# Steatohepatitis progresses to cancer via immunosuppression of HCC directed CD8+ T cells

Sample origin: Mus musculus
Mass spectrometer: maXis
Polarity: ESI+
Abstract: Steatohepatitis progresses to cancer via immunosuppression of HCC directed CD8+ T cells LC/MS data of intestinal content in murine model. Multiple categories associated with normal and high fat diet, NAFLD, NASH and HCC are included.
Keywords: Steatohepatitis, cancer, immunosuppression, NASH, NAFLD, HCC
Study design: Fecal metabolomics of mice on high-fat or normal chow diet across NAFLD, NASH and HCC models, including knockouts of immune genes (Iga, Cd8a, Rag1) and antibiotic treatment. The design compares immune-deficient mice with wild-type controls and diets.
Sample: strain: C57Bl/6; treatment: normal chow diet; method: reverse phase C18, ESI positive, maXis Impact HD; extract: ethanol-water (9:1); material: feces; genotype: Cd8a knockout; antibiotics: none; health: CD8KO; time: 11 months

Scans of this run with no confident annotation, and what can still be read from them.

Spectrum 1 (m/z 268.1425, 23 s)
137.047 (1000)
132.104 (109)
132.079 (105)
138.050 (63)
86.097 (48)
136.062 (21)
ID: No confident formula. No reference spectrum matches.

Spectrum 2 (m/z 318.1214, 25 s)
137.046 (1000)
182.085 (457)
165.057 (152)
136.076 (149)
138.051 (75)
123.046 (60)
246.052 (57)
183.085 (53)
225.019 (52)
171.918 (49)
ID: No confident formula. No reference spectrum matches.

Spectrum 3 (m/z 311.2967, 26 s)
311.297 (1000) "C20H39O2+ precursor"
175.001 (807)
265.254 (790) "C18H33O+ (C2H6O lost)"
247.244 (661) "C18H31+ (C2H8O2 lost)"
245.231 (386)
263.237 (385) "C18H31O+ (C2H8O lost)"
182.086 (384)
95.085 (357) "C7H11+"
135.117 (317) "C10H15+ (C10H24O2 lost)"
132.103 (267)
ID: The ion is C20H39O2+. Estimated probability 0.91.

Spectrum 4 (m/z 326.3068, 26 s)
132.104 (1000)
263.238 (905) "C18H31O+ (C2H9NO lost)"
311.294 (788)
310.125 (621)
265.255 (356) "C18H33O+ (C2H7NO lost)"
247.245 (326) "C18H31+ (C2H9NO2 lost)"
83.085 (269) "C6H11+"
309.280 (231) "C20H37O2+ (NH3 lost)"
112.050 (197)
245.231 (189)
ID: Best ion formula, uncertain: C20H40NO2+. Estimated probability 0.86.

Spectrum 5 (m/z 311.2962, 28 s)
311.296 (1000) "C20H39O2+ precursor"
175.004 (791)
265.254 (506) "C18H33O+ (C2H6O lost)"
247.244 (420) "C18H31+ (C2H8O2 lost)"
97.102 (264) "C7H13+"
111.118 (263) "C8H15+"
245.228 (254) "C18H29+ (C2H10O2 lost)"
263.237 (209) "C18H31O+ (C2H8O lost)"
248.247 (208)
182.084 (194)
ID: The ion is C20H39O2+. Likely class: Fatty Acyls. Estimated probability 0.94.

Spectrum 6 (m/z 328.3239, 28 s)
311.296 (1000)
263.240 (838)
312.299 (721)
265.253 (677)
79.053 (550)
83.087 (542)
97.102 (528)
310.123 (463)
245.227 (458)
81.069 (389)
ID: Best ion formula, uncertain: C20H42NO2+.

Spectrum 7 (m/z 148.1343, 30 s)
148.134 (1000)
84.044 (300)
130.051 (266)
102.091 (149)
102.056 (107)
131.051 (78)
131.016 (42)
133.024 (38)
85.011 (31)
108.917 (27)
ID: The ion is C7H18NO2+. A better scan would help confirm this.

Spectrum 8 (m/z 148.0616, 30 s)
148.061 (1000) "C5H10NO4+ precursor"
130.050 (546) "C5H8NO3+ (H2O lost)"
84.043 (324) "C4H6NO+ (CH2O2 + H2O lost)"
131.057 (108)
102.054 (105) "C4H8NO2+ (CH2O2 lost)"
119.048 (80)
91.925 (62)
84.960 (61)
84.076 (53)
133.025 (51)
ID: Likely formula C5H9NO4 ([M+H]+, ion C5H10NO4+). Estimated probability 0.89.
Possible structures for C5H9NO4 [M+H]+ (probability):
  glutamic acid, NC(CCC(=O)O)C(=O)O (0.33)
  4-Hydroxyglutamate semialdehyde, NC(CC(O)C=O)C(=O)O (0.08)
  other (0.59)

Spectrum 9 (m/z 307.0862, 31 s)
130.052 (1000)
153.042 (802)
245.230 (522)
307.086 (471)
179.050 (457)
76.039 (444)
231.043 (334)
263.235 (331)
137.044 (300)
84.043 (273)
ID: Low-mass fragments fit 76.039 C2H6NO2+. No confident formula. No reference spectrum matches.

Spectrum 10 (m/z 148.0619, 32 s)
148.062 (1000) "C5H10NO4+ precursor"
130.050 (583) "C5H8NO3+ (H2O lost)"
84.044 (441) "C4H6NO+ (CH2O2 + H2O lost)"
102.092 (251)
102.056 (249) "C4H8NO2+ (CH2O2 lost)"
131.051 (179)
132.064 (176)
124.019 (102)
85.043 (72)
130.964 (70)
ID: Likely formula C5H9NO4 ([M+H]+, ion C5H10NO4+). A better scan would help confirm this. Estimated probability 0.83.
Possible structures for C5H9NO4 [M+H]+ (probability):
  glutamic acid, NC(CCC(=O)O)C(=O)O (0.30)
  4-Hydroxyglutamate semialdehyde, NC(CC(O)C=O)C(=O)O (0.08)
  other (0.62)

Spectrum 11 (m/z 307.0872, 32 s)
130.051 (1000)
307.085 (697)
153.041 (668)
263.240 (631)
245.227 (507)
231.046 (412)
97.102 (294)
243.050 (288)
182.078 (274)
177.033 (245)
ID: Low-mass fragments fit 97.102 C7H13+. No confident formula. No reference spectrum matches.

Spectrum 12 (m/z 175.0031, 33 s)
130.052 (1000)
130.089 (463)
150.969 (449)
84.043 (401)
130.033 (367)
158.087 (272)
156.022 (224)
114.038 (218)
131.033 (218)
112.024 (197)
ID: No confident formula. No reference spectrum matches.

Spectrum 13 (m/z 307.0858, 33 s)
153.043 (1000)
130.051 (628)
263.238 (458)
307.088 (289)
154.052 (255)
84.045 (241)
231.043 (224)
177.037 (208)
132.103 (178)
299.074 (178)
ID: No confident formula. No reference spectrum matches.

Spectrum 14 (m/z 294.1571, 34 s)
276.147 (1000) "C12H22NO6+ (H2O lost)"
230.140 (314) "C11H20NO4+ (CH2O2 + H2O lost)"
166.088 (303) "C9H12NO2+ (C3H12O5 lost)"
132.106 (301)
120.081 (224) "C8H10N+ (C4H14O7 lost)"
258.139 (130)
153.042 (121)
159.026 (110)
294.156 (105) "C12H24NO7+ precursor"
242.983 (103)
ID: Likely formula C12H23NO7 ([M+H]+, ion C12H24NO7+). A better scan would help confirm this. Estimated probability 0.74.

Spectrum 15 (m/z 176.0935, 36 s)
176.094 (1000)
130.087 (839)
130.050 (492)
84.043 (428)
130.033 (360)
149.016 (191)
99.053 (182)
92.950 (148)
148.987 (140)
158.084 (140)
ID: Likely formula C7H13NO4 ([M+H]+, ion C7H14NO4+).

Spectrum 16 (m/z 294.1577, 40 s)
276.147 (1000) "C12H22NO6+ (H2O lost)"
230.140 (318) "C11H20NO4+ (CH2O2 + H2O lost)"
258.136 (307) "C12H20NO5+ (2 H2O lost)"
294.157 (290) "C12H24NO7+ precursor"
166.085 (197)
132.101 (189) "C6H14NO2+ (C6H10O5 lost)"
161.069 (89)
210.116 (85)
246.999 (74)
190.899 (72)
ID: Best ion formula, uncertain: C12H24NO7+. Estimated probability 0.53.

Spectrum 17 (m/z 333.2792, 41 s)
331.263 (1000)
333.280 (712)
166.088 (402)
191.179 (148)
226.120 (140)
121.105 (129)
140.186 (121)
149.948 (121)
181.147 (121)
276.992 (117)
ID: Best ion formula, uncertain: C22H37O2+.

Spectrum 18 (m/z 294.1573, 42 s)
276.146 (1000) "C12H22NO6+ (H2O lost)"
230.140 (293) "C11H20NO4+ (CH2O2 + H2O lost)"
258.141 (159)
294.155 (144) "C12H24NO7+ precursor"
212.130 (98) "C11H18NO3+ (CH6O4 lost)"
166.088 (92) "C9H12NO2+ (C3H12O5 lost)"
221.241 (81)
132.103 (80) "C6H14NO2+ (C6H10O5 lost)"
188.124 (70)
120.089 (59)
ID: Likely formula C12H23NO7 ([M+H]+, ion C12H24NO7+). Estimated probability 0.72.

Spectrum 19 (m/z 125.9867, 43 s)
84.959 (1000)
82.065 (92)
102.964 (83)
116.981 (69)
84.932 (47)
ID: Best ion formula, uncertain: C3H6Cl2N+. A better scan would help confirm this. Some main peaks are unassigned, so the spectrum may be mixed.

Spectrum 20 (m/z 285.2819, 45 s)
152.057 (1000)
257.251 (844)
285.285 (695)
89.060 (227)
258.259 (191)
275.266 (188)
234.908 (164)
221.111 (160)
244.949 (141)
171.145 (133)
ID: Neutral losses: C2H4 to 257.251. Low-mass fragments fit 89.060 C4H9O2+. Possible markers: 89.060 (polyethylene glycol unit). No confident formula. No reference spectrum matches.

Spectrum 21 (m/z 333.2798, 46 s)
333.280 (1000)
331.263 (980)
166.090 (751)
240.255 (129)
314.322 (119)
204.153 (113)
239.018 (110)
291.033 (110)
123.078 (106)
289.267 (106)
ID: Best ion formula, uncertain: C22H37O2+. A better scan would help confirm this.

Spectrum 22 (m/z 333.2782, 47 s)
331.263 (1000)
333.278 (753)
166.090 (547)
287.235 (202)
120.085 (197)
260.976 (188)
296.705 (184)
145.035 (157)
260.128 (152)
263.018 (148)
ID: Best ion formula, uncertain: C22H37O2+. A better scan would help confirm this. Some main peaks are unassigned, so the spectrum may be mixed.

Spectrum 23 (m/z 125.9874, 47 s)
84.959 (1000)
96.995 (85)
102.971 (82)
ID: Best ion formula, uncertain: C3H6Cl2N+. A better scan would help confirm this. Some main peaks are unassigned, so the spectrum may be mixed.

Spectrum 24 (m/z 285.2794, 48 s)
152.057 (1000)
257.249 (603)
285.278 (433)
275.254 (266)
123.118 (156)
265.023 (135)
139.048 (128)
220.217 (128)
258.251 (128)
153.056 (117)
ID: Best ion formula, uncertain: C18H37O2+. A better scan would help confirm this. Some main peaks are unassigned, so the spectrum may be mixed.

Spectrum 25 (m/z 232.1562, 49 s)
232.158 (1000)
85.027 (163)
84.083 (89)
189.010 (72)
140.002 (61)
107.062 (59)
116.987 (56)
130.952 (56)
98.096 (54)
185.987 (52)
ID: Best ion formula, uncertain: C11H22NO4+. A better scan would help confirm this.

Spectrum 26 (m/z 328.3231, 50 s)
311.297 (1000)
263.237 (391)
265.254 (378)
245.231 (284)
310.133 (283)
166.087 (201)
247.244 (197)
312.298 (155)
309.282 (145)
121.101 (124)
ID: Best ion formula, uncertain: C20H42NO2+. A better scan would help confirm this.

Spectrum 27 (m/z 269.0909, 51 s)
137.047 (1000) "C5H5N4O+ from *n1cnc2c(=O)nc[nH]c21"
136.063 (393)
138.050 (73)
177.018 (31)
237.033 (29)
269.093 (28) "C10H13N4O5+ precursor"
253.050 (26)
195.026 (25)
154.009 (24)
114.024 (24)
ID: Likely Inosine, O=c1nc[nH]c2c1ncn2C1OC(CO)C(O)C1O (C10H12N4O5, [M+H]+). Estimated probability 0.88.
Possible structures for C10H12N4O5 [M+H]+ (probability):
  Inosine, O=c1nc[nH]c2c1ncn2C1OC(CO)C(O)C1O (0.88)
  other (0.12)

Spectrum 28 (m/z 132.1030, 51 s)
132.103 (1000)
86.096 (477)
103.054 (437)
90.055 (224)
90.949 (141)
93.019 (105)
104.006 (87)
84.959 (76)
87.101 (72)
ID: Tentatively Leucine, CC(C)CC(N)C(=O)O or a related isomer (C6H13NO2, [M+H]+).

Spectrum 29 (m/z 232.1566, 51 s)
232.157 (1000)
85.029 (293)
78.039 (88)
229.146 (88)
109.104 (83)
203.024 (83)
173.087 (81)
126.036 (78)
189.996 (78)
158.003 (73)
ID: Best ion formula, uncertain: C11H22NO4+. A better scan would help confirm this.

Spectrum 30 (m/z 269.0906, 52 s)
137.047 (1000) "C5H5N4O+ from *n1cnc2c(=O)nc[nH]c21"
136.063 (451)
138.049 (56)
267.137 (46)
195.020 (37)
120.048 (28)
214.071 (27)
131.997 (24)
112.028 (23)
250.148 (23)
ID: Likely Inosine, O=c1nc[nH]c2c1ncn2C1OC(CO)C(O)C1O (C10H12N4O5, [M+H]+). Likely class: Purine nucleosides. Estimated probability 0.88.
Possible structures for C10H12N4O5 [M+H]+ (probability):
  Inosine, O=c1nc[nH]c2c1ncn2C1OC(CO)C(O)C1O (0.88)
  other (0.12)

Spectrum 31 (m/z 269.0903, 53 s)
137.047 (1000) "C5H5N4O+ from *n1cnc2c(=O)nc[nH]c21"
136.062 (469) "C4H10NO4+ (C6H3N3O lost)"
138.050 (100)
211.105 (38)
133.048 (34)
248.883 (27)
93.018 (24)
259.131 (24)
97.093 (23)
137.082 (23)
ID: Likely Inosine, O=c1nc[nH]c2c1ncn2C1OC(CO)C(O)C1O (C10H12N4O5, [M+H]+). Estimated probability 0.88.
Possible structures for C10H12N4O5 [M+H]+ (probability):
  Inosine, O=c1nc[nH]c2c1ncn2C1OC(CO)C(O)C1O (0.88)
  other (0.12)

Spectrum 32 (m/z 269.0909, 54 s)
137.047 (1000) "C5H5N4O+ from *n1cnc2c(=O)nc[nH]c21"
136.063 (307) "C4H10NO4+ (C6H3N3O lost)"
138.049 (76)
119.036 (38)
222.141 (21)
ID: Likely Inosine, O=c1nc[nH]c2c1ncn2C1OC(CO)C(O)C1O (C10H12N4O5, [M+H]+). Estimated probability 0.89.
Possible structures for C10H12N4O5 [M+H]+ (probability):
  Inosine, O=c1nc[nH]c2c1ncn2C1OC(CO)C(O)C1O (0.89)
  other (0.11)

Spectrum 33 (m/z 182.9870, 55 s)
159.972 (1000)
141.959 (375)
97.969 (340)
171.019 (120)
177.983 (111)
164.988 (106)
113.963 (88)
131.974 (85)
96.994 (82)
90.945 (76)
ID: Reads as inorganic or metal-containing ion. Estimated probability 0.80.

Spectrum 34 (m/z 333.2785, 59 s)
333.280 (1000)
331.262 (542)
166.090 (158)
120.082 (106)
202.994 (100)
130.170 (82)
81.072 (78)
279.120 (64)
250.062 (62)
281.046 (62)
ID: Low-mass fragments fit 81.072 C6H9+. Formula candidates: C22H37O2+ (score 0.14, explains 30%). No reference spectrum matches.
